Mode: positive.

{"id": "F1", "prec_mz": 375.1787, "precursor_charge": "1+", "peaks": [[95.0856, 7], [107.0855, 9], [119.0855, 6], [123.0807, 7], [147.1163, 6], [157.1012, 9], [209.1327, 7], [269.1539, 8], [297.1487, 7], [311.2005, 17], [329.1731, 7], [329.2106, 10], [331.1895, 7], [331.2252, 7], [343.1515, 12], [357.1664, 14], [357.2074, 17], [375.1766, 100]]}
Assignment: Mass differences fit CO2 to 331.1895, CH2O2 to 329.1731. Low-mass fragments fit 157.1012 C12H13+, 147.1163 C11H15+, 123.0807 C8H11O+, 119.0855 C9H11+, 107.0855 C8H11+, 95.0856 C7H11+. Elutes at 8.9 min.

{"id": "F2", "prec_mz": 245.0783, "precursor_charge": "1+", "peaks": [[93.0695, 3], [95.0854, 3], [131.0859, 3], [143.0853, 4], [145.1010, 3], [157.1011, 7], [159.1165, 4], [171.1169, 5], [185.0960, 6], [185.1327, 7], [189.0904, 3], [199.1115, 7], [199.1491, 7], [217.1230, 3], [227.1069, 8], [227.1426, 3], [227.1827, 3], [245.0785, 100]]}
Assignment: Ion formula probably C12H14NaO4+. Elutes at 9.0 min.

{"id": "F3", "prec_mz": 373.1994, "precursor_charge": "1+", "peaks": [[107.0857, 4, "C8H11+"], [119.0856, 5, "C9H11+"], [121.1012, 4, "C9H13+"], [133.1008, 4, "C10H13+"], [157.1008, 4, "C12H13+"], [161.0959, 4, "C11H13O+"], [183.1174, 4, "C14H15+ loss of C8H14O5"], [281.1903, 5, "C20H25O+ loss of C2H4O4"], [309.1839, 5, "C21H25O2+ loss of CH2O2 + H2O"], [327.1956, 5, "C21H27O3+ loss of CH2O2"], [329.2079, 6], [332.1912, 4], [337.1791, 5, "C22H25O3+ loss of 2 H2O"], [341.1347, 7], [341.1739, 4, "C21H25O4+ loss of CH4O"], [355.1526, 5], [355.1892, 11, "C22H27O4+ loss of H2O"], [373.1994, 100, "C22H29O5+ (precursor)"]]}
Assignment: Ion formula C22H29O5+; adduct and structure open. This scan alone may not settle the call. Confidence 0.93. Elutes at 9.1 min.

{"id": "F4", "prec_mz": 359.1840, "precursor_charge": "1+", "peaks": [[83.0494, 4, "C5H7O+"], [95.0857, 4, "C7H11+"], [105.0697, 4, "C8H9+"], [119.0857, 4, "C9H11+"], [145.1007, 5, "C11H13+"], [157.1013, 5, "C12H13+"], [159.1168, 7, "C12H15+"], [197.1334, 4, "C15H17+ loss of C6H10O5"], [285.1857, 5, "C19H25O2+ loss of C2H2O3"], [295.1695, 7, "C20H23O2+ loss of CH2O2 + H2O"], [299.1643, 6, "C19H23O3+ loss of C2H4O2"], [313.1800, 10, "C20H25O3+ loss of CH2O2"], [315.1936, 4], [318.1768, 9], [327.1577, 10], [341.1747, 14, "C21H25O4+ loss of H2O"], [341.2117, 7], [359.1844, 100, "C21H27O5+ (precursor)"]]}
Assignment: Ion formula C21H27O5+; adduct and structure open. This scan alone may not settle the call. Confidence 0.97. Elutes at 9.1 min.

{"id": "F5", "prec_mz": 303.2639, "precursor_charge": "1+", "peaks": [[81.0701, 5, "C6H9+"], [107.0854, 6, "C8H11+ loss of C8H24N2O3"], [133.1004, 4, "C10H13+ loss of C6H22N2O3"], [163.1482, 10, "C12H19+ loss of C4H16N2O3"], [171.1168, 4], [173.1325, 6], [180.1746, 11], [181.1582, 5], [197.1320, 4], [201.0910, 5], [211.1481, 5], [226.1803, 100, "C13H24NO2+ loss of C3H11NO"], [243.1392, 5], [257.1537, 12], [258.2067, 18, "C14H28NO3+ loss of C2H7N"], [259.1908, 11], [285.1485, 10], [285.1846, 6]]}
Assignment: Ion formula probably C16H35N2O3+. Confidence 0.60. Elutes at 9.2 min.

{"id": "F6", "prec_mz": 335.1849, "precursor_charge": "1+", "peaks": [[95.0855, 13, "C7H11+"], [107.0856, 15, "C8H11+"], [119.0856, 13, "C9H11+"], [121.1012, 13, "C9H13+"], [133.1009, 13, "C10H13+"], [145.1010, 12, "C11H13+ loss of C8H14O5"], [217.1587, 37, "C15H21O+ loss of C4H6O4"], [229.1584, 14, "C16H21O+ loss of C3H6O4"], [271.1699, 25, "C18H23O2+ loss of CH2O2 + H2O"], [272.1725, 24], [289.1807, 24, "C18H25O3+ loss of CH2O2"], [299.1646, 17, "C19H23O3+ loss of 2 H2O"], [299.2016, 13], [300.1678, 34], [317.1749, 32, "C19H25O4+ loss of H2O"], [317.2117, 13], [318.1782, 91], [335.1842, 100, "C19H27O5+ (precursor)"]]}
Assignment: Ion formula C19H27O5+; adduct and structure open. Confidence 1.00. Elutes at 9.2 min.

{"id": "F7", "prec_mz": 279.1953, "peaks": [[95.0855, 5, "C7H11+ loss of C10H16O3"], [133.1012, 5, "C10H13+ loss of C7H14O3"], [145.1011, 17, "C11H13+ loss of C6H14O3"], [149.0231, 9], [159.1167, 16, "C12H15+ loss of C5H12O3"], [173.1325, 6, "C13H17+ loss of C4H10O3"], [187.1483, 6, "C14H19+ loss of C3H8O3"], [191.1058, 11, "C12H15O2+ loss of C5H12O"], [201.0466, 6], [201.1273, 6, "C14H17O+ loss of C3H10O2"], [201.1634, 16, "C15H21+ loss of C2H6O3"], [205.1220, 8, "C13H17O2+ loss of C4H10O"], [205.1590, 10, "C14H21O+ loss of C3H6O2"], [219.0571, 100], [219.1747, 6, "C15H23O+ loss of C2H4O2"], [233.1534, 11, "C15H21O2+ loss of C2H6O"], [247.1691, 66, "C16H23O2+ loss of CH4O"], [261.1487, 18]]}
Assignment: Ion formula C17H27O3+; adduct and structure open. Confidence 0.99. Elutes at 9.2 min.

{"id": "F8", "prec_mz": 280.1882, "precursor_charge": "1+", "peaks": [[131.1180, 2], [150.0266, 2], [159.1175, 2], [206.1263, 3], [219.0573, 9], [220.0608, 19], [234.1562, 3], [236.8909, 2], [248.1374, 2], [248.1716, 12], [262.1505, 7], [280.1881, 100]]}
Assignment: Ion formula C14H27NNaO3+; adduct and structure open. This ion alone may not settle the call. Elutes at 9.2 min.

{"id": "F9", "prec_mz": 351.1787, "precursor_charge": "1+", "peaks": [[81.0701, 6, "C6H9+"], [95.0854, 10, "C7H11+"], [107.0856, 7, "C8H11+"], [119.0856, 6, "C9H11+"], [121.1011, 6, "C9H13+"], [125.0960, 6, "C8H13O+"], [179.1068, 17, "C11H15O2+ loss of C6H13NaO4"], [191.1434, 6, "C13H19O+ loss of C4H9NaO5"], [273.1492, 8, "C17H21O3+ loss of H7NaO3"], [287.2007, 6], [289.1778, 9, "C16H26NaO3+ loss of CH2O3"], [289.2156, 14], [307.1882, 43, "C16H28NaO4+ loss of CO2"], [315.1587, 7], [315.1959, 8], [333.1685, 20, "C17H26NaO5+ loss of H2O"], [333.2062, 25], [351.1774, 100, "C17H28NaO6+ (precursor)"]]}
Assignment: Ion formula probably C17H28NaO6+. Confidence 0.72. Elutes at 9.2 min.

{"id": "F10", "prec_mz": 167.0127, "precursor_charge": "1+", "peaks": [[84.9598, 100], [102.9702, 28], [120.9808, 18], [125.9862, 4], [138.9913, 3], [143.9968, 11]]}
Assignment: Reads as inorganic or metal-containing ion. Confidence 0.80. Elutes at 9.3 min.

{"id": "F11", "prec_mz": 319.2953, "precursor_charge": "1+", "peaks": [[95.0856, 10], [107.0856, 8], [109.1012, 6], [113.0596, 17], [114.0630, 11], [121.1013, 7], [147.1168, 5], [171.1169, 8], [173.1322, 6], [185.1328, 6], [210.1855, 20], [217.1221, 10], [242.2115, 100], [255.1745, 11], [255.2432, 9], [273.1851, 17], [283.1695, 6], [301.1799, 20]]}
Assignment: Low-mass fragments fit 113.0596 C6H9O2+, 109.1012 C8H13+, 107.0856 C8H11+, 95.0856 C7H11+. Elutes at 9.4 min.

{"id": "F12", "prec_mz": 373.2001, "precursor_charge": "1+", "peaks": [[95.0858, 6, "C7H11+"], [119.0854, 6, "C9H11+"], [133.1012, 8, "C10H13+"], [145.1012, 6, "C11H13+"], [147.1169, 7, "C11H15+"], [171.1176, 6, "C13H15+"], [173.1323, 5, "C13H17+"], [281.1880, 7], [285.1868, 6], [295.1702, 6, "C20H23O2+ loss of C2H6O3"], [309.1847, 8, "C21H25O2+ loss of CH2O2 + H2O"], [327.1586, 6, "C20H23O4+ loss of C2H6O"], [327.1961, 17, "C21H27O3+ loss of CH2O2"], [341.1361, 28], [341.1738, 6, "C21H25O4+ loss of CH4O"], [355.1907, 15, "C22H27O4+ loss of H2O"], [355.2280, 6], [373.1996, 100, "C22H29O5+ (precursor)"]]}
Assignment: Ion formula probably C22H29O5+. Confidence 0.59. Elutes at 9.4 min.

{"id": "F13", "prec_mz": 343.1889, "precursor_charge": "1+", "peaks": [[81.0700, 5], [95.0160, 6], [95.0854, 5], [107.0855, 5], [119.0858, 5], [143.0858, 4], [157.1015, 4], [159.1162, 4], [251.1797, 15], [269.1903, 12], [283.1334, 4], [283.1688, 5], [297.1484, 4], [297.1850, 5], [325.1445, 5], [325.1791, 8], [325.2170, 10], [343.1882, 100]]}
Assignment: Mass differences fit H2O to 325.1791, C2H6O to 297.1484, C2H4O2 to 283.1688. Low-mass fragments fit 159.1162 C12H15+, 157.1015 C12H13+, 143.0858 C11H11+, 119.0858 C9H11+, 107.0855 C8H11+, 95.0854 C7H11+, 81.0700 C6H9+. Elutes at 9.5 min.

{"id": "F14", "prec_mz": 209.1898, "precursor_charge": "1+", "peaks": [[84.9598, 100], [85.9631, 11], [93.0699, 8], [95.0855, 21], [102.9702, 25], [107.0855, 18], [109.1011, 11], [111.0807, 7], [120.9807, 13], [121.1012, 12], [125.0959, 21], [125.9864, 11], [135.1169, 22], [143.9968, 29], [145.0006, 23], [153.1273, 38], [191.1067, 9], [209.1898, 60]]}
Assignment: Ion formula C14H25O+; adduct and structure open. Much of the strong signal is not assigned to this ion. Elutes at 9.5 min.

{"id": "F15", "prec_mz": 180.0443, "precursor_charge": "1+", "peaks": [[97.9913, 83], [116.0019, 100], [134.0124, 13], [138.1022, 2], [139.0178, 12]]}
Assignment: Probably not a sample metabolite as such: calcium adduct ion, CaC6H10N3O+. Confidence 0.90. Elutes at 9.5 min.

{"id": "F16", "prec_mz": 419.2427, "precursor_charge": "1+", "peaks": [[95.0856, 13, "C7H11+"], [105.0699, 17, "C8H9+"], [111.0440, 24, "C6H7O2+"], [121.1012, 23, "C9H13+"], [129.0548, 34, "C6H9O3+"], [147.0654, 21, "C6H11O4+"], [147.1171, 17, "C11H15+"], [159.1170, 14, "C12H15+"], [201.1118, 40, "C10H17O4+"], [202.1152, 38], [281.2266, 17, "C21H29+ loss of C3H6O6"], [309.2206, 23, "C22H29O+ loss of C2H6O5"], [327.2318, 60, "C22H31O2+ loss of C2H4O4"], [355.2267, 100, "C23H31O3+ loss of CH2O2 + H2O"], [373.2366, 34, "C23H33O4+ loss of CH2O2"], [387.1783, 16], [401.2342, 51], [402.2197, 15]]}
Assignment: Tentatively CC(C)C1=CC23CCC4C(C)(C(=O)O)CCCC4(C)C2CC1C(C(=O)O)C3C(=O)O or a related isomer (C24H34O6, [M+H]+). Confidence 0.51. Elutes at 9.5 min.
Structure candidates for C24H34O6 [M+H]+, most likely first: CC(C)C1=CC23CCC4C(C)(C(=O)O)CCCC4(C)C2CC1C(C(=O)O)C3C(=O)O 0.37; CC(C)C1=CC23CCC4C(C)(C(=O)O)CCCC4(C)C2CC1C(OC=O)C3C(=O)O 0.08; CC(C)C12C=C3C(CC4C(C)(C(=O)O)CCCC4(C)C3CC1)C(C(=O)O)C2C(=O)O 0.05; other 0.50

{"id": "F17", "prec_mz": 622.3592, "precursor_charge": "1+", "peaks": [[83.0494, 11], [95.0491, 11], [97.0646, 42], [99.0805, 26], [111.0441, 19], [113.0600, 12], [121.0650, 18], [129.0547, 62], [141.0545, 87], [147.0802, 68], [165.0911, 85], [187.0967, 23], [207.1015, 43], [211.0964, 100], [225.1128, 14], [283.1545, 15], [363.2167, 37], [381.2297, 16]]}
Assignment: Tentative formulas, best first: C33H52NO10+ 0.54. If right, neutral C33H48O10, [M+NH4]+. Under C33H52NO10+: peaks explained: 363.2167 C21H31O5+, 283.1545 C15H23O5+, 225.1128 C12H17O4+, 211.0964 C11H15O4+, 207.1015 C12H15O3+, 187.0967 C9H15O4+, 165.0911 C10H13O2+, 147.0802 C10H11O+, 141.0545 C7H9O3+, 129.0547 C6H9O3+, 121.0650 C8H9O+, 113.0600 C6H9O2+, 111.0441 C6H7O2+, 99.0805 C6H11O+, 97.0646 C6H9O+, 95.0491 C6H7O+, 83.0494 C5H7O+. Elutes at 9.6 min.

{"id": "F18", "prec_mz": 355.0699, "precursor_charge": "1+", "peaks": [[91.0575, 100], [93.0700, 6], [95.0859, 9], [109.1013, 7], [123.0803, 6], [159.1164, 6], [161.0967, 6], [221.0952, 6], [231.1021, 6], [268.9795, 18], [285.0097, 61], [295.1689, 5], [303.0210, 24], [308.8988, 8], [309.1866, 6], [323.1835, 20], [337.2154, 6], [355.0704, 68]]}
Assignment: Low-mass fragments fit 123.0803 C8H11O+, 109.1013 C8H13+, 95.0859 C7H11+, 93.0700 C7H9+. Elutes at 9.6 min.

{"id": "F19", "prec_mz": 415.2112, "precursor_charge": "1+", "peaks": [[91.0543, 4], [95.0856, 4], [107.0858, 5, "C8H11+"], [109.1011, 2], [119.0855, 100, "C9H11+"], [121.1012, 3], [133.1008, 4], [135.0801, 3], [157.1013, 3], [159.1170, 3], [313.0706, 3], [331.0812, 29], [345.0970, 4], [351.2324, 3], [383.1833, 4], [397.1964, 4], [397.2401, 3], [415.2090, 23, "C24H31O6+ (precursor)"]]}
Assignment: [M+H]+ of C24H30O6, probably Eplerenone, COC(=O)C1C=C2CC(=O)CCC2(C)C23OC2CC2(C)C(CCC24CCC(=O)O4)C13. Confidence 0.75. Elutes at 9.7 min.
Structure candidates for C24H30O6 [M+H]+, most likely first: Eplerenone, COC(=O)C1C=C2CC(=O)CCC2(C)C23OC2CC2(C)C(CCC24CCC(=O)O4)C13 0.75; other 0.25

{"id": "F20", "prec_mz": 227.2005, "precursor_charge": "1+", "peaks": [[81.0701, 16, "C6H9+ loss of C8H18O2"], [83.0856, 14, "C6H11+ loss of C8H16O2"], [85.0650, 10, "C5H9O+ loss of C9H18O"], [90.9767, 100], [93.0700, 12, "C7H9+ loss of C7H18O2"], [95.0855, 57, "C7H11+ loss of C7H16O2"], [97.9914, 10], [99.0805, 10, "C6H11O+ loss of C8H16O"], [107.0856, 27, "C8H11+ loss of C6H16O2"], [109.1012, 62, "C8H13+ loss of C6H14O2"], [116.0019, 10], [121.1012, 40, "C9H13+ loss of C5H14O2"], [123.1168, 24, "C9H15+ loss of C5H12O2"], [135.1169, 31], [149.1328, 35, "C11H17+ loss of C3H10O2"], [151.1481, 49, "C11H19+ loss of C3H8O2"], [186.1855, 33], [191.1791, 45, "C14H23+ loss of 2 H2O"]]}
Assignment: C14H27O2+; most likely C14H26O2 as [M+H]+. No structure assigned. Confidence 0.92. Elutes at 9.8 min.

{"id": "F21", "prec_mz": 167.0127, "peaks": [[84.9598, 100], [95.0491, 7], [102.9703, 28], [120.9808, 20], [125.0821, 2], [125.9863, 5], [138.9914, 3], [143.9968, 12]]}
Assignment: Reads as inorganic or metal-containing ion. Confidence 0.80. Elutes at 9.8 min.

{"id": "F22", "prec_mz": 234.1619, "precursor_charge": "1+", "peaks": [[81.0700, 15, "C6H9+ loss of C6H16ClNO"], [83.0857, 42, "C6H11+ loss of C6H14ClNO"], [86.0601, 7, "C4H8NO+ loss of C8H17Cl"], [95.0854, 10, "C7H11+ loss of C5H14ClNO"], [97.0648, 11, "C6H9O+ loss of C6H16ClN"], [97.1012, 31, "C7H13+ loss of C5H12ClNO"], [100.0756, 15, "C5H10NO+ loss of C7H15Cl"], [107.0856, 15, "C8H11+ loss of C4H14ClNO"], [109.1011, 7, "C8H13+ loss of C4H12ClNO"], [111.0805, 14, "C7H11O+ loss of C5H14ClN"], [114.0914, 15, "C6H12NO+ loss of C6H13Cl"], [121.1013, 11, "C9H13+ loss of C3H12ClNO"], [125.0961, 9, "C8H13O+ loss of C4H12ClN"], [128.1072, 7, "C7H14NO+ loss of C5H11Cl"], [163.1482, 35], [181.1587, 13], [198.1857, 20, "C12H24NO+ loss of HCl"], [234.1622, 100, "C12H25ClNO+ (precursor)"]]}
Assignment: Tentatively 12-chlorododecanamide, NC(=O)CCCCCCCCCCCCl or a related isomer (C12H24ClNO, [M+H]+). Confidence 0.68. Elutes at 9.8 min.
Structure candidates for C12H24ClNO [M+H]+, most likely first: 12-chlorododecanamide, NC(=O)CCCCCCCCCCCCl 0.68; other 0.32

{"id": "F23", "prec_mz": 226.2164, "precursor_charge": "1+", "peaks": [[83.0856, 7, "C6H11+ loss of C8H17NO"], [84.9598, 10], [91.0541, 24, "C7H7+ loss of C7H21NO"], [102.0911, 3], [114.9561, 8], [115.9641, 7], [116.9716, 6], [117.9795, 13], [132.9668, 7], [139.9879, 3], [140.9962, 3], [143.9966, 4], [144.1383, 81, "C8H18NO+ loss of C6H10"], [161.9695, 22], [162.0074, 13], [180.1748, 5, "C12H22N+ loss of C2H6O"], [184.9859, 4], [226.2166, 100, "C14H28NO+ (precursor)"]]}
Assignment: C14H28NO+; most likely C14H27NO as [M+H]+. No structure assigned. Confidence 0.81. Elutes at 9.9 min.
Structure candidates for C14H27NO [M+H]+, most likely first: N-cyclohexyloctanamide, CCCCCCCC(=O)NC1CCCCC1 0.09; N-cyclohexyl-N-methylheptanamide, CCCCCCC(=O)N(C)C1CCCCC1 0.04; other 0.87

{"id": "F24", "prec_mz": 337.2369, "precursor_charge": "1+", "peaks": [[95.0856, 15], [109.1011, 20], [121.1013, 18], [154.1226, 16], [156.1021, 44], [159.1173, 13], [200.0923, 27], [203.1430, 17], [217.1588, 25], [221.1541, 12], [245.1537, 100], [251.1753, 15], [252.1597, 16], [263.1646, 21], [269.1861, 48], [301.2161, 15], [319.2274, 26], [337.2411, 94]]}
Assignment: C20H33O4+; most likely C20H32O4 as [M+H]+. No structure assigned. Elutes at 9.9 min.

{"id": "F25", "prec_mz": 304.2998, "precursor_charge": "1+", "peaks": [[91.0542, 40, "C7H7+"], [109.0649, 1], [212.2162, 1], [212.2373, 24, "C14H30N+ loss of C7H8"], [304.3000, 100, "C21H38N+ (precursor)"]]}
Assignment: C21H38N+; most likely C21H38N as [M]+. No structure assigned. Likely class: Benzene and substituted derivatives. Confidence 0.86. Elutes at 10.1 min.
Structure candidates for C21H38N [M]+, most likely first: Benzododecinium, CCCCCCCCCCCC[N+](C)(C)Cc1ccccc1 0.30; benzyl-dodecan-2-yl-dimethylazanium, CCCCCCCCCCC(C)[N+](C)(C)Cc1ccccc1 0.05; other 0.65

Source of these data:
Source given for the study: environmental samples
MS platform: Q Exactive
Preparation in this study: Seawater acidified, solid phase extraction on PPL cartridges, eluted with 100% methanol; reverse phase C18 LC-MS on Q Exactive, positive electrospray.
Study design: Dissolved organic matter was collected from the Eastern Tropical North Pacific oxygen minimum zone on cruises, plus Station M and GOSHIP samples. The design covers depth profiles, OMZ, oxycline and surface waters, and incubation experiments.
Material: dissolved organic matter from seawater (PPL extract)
Extract: solid phase extraction (PPL), methanol
Method: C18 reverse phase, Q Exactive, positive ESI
Setting: oxycline
Study: Lab ETNP 2017 and 2018
